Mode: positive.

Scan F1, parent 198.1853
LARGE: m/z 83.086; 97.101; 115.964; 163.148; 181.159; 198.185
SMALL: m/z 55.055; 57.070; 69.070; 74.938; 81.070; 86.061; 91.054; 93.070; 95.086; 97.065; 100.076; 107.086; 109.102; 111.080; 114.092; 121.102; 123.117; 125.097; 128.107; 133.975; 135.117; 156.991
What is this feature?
The ion is C12H24NO+. Confidence 0.99. Eluted at 615 s.

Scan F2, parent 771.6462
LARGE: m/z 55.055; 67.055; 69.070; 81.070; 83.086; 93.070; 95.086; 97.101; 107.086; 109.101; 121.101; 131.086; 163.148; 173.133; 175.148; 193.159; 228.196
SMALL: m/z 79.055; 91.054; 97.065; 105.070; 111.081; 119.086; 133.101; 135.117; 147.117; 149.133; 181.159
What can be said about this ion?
Unknown. Eluted at 617 s.

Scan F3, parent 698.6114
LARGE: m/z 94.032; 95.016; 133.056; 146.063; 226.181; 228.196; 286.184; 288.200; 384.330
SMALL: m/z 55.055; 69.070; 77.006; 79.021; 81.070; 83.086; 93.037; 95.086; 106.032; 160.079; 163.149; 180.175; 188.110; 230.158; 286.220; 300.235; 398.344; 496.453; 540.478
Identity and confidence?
Unassigned. Eluted at 617 s.

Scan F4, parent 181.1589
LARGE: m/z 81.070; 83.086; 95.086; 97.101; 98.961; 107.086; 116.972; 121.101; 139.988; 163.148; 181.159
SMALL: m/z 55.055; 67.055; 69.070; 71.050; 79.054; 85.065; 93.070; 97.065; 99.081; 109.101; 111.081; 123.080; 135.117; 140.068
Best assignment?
The ion is C12H21O+. Confidence 1.00. Eluted at 618 s.

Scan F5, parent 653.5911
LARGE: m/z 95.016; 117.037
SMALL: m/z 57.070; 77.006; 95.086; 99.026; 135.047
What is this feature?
Formula candidates: C41H81O3S+ (97% of fragment height). Eluted at 624 s.

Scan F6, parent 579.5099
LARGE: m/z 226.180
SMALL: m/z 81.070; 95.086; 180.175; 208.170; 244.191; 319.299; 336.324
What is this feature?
Formula candidates: C35H67N2O4+ (86% of fragment height). Eluted at 635 s.

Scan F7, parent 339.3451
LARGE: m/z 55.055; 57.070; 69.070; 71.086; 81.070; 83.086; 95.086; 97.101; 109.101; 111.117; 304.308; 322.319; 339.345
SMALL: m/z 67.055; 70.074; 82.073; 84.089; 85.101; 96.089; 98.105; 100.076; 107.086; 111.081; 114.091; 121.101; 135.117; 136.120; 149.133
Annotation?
Tentatively the lipid FA 22:1 amide (C22H43NO, [M+H]+). What was isolated is the M+1 isotope of that ion. Confidence 0.56. Eluted at 639 s.

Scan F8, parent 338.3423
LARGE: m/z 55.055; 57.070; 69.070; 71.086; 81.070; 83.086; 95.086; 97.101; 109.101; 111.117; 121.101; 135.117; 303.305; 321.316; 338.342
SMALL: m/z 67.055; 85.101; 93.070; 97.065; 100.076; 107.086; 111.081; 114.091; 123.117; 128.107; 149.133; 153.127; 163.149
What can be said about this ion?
C22H44NO+; most likely C22H43NO as [M+H]+. No structure assigned. Likely class: Fatty Acyls. Confidence 0.95. Eluted at 655 s.

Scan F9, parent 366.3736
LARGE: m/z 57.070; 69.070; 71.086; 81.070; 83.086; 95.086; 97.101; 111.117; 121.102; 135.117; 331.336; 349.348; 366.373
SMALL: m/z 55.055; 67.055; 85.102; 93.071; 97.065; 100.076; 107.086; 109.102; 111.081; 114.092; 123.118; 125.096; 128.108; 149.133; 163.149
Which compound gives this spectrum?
Assigned ions: 97.101 C7H13+, 83.086 C6H11+, 57.070 C4H9+. C24H48NO+; most likely C24H47NO as [M+H]+. No structure assigned. Likely class: Fatty Acyls. Confidence 0.95. Eluted at 659 s.

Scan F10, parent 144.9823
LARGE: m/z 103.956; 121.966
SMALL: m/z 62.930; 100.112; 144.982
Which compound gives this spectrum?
Reads as inorganic or metal-containing ion. Confidence 0.80. Eluted at 660 s.

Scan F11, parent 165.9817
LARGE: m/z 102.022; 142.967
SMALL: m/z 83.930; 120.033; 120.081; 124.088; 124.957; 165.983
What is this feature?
Reads as inorganic or metal-containing ion. Confidence 0.80. Eluted at 763 s.

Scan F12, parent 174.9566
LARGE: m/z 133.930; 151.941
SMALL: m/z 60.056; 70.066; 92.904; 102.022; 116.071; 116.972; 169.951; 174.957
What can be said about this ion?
Reads as inorganic or metal-containing ion. Confidence 0.80. Eluted at 765 s.

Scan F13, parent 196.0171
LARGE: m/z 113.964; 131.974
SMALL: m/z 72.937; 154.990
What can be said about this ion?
Reads as inorganic or metal-containing ion. Confidence 0.80. Eluted at 766 s.

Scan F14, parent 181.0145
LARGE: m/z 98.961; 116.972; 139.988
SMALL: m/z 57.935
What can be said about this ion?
Reads as inorganic or metal-containing ion. Confidence 0.80. Eluted at 767 s.

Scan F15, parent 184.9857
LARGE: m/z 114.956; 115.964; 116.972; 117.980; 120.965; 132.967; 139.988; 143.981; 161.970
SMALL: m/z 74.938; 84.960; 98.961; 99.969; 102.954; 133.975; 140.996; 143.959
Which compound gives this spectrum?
Reads as inorganic or metal-containing ion. Confidence 0.80. Eluted at 767 s.

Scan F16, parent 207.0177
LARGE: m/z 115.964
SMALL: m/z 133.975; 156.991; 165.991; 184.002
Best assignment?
Reads as inorganic or metal-containing ion. Confidence 0.80. Eluted at 767 s.

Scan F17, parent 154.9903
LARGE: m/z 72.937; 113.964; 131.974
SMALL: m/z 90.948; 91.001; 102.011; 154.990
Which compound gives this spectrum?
Reads as inorganic or metal-containing ion. Confidence 0.80. Eluted at 768 s.

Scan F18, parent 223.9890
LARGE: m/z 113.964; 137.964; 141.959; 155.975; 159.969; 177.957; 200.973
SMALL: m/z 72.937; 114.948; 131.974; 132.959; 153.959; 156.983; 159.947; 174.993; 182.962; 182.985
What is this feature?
Reads as inorganic or metal-containing ion. Confidence 0.80. Eluted at 768 s.

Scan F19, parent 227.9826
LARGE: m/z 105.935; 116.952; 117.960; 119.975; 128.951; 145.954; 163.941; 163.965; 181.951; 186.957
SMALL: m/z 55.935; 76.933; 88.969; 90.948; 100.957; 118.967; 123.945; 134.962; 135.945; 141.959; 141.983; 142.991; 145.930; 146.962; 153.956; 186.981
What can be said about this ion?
Reads as inorganic or metal-containing ion. Confidence 0.80. Eluted at 768 s.

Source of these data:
Organism: Mus musculus
Instrument: Q Exactive
Study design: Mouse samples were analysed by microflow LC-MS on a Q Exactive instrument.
Preparation in this study: Microflow LC on a Q Exactive.
Run details: method: microflow LC, Q Exactive
Project: 07192021 samples QE data
Tags: mouse
Repository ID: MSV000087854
